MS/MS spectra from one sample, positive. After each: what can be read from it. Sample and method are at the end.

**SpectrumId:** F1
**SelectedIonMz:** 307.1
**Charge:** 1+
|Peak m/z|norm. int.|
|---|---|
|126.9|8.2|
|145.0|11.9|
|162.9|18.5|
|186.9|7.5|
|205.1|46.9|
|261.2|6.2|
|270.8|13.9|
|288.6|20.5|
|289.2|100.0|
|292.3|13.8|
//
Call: Tentative composition C12H19O9+. This spectrum alone may not be enough to confirm it. Observed at 46.6 min. Energy setting: 35.

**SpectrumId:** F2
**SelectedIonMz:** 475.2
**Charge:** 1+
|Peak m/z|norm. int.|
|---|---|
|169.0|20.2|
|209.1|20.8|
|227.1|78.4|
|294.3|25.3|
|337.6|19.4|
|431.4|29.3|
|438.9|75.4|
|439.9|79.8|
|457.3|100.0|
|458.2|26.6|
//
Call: Tentative composition C22H35O11+. This spectrum alone may not be enough to confirm it. Observed at 46.2 min. Energy setting: 35.

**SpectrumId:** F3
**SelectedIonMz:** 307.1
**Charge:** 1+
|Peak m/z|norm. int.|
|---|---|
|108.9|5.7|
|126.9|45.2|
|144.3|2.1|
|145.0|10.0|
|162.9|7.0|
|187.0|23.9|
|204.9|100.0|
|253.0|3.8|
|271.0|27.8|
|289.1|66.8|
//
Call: Tentative composition C12H19O9+. This spectrum alone may not be enough to confirm it. Observed at 45.6 min. Energy setting: 35.

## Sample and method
Listed for the study as a whole: Petroselinum crispum, blank sample
Instrument: LTQ-FT (Thermo Fisher Scientific)
Sample metadata: tissue: shoot; organism: Petroselinum crispum; cultivar: Paramount
Study: LC-MS analysis of parsley
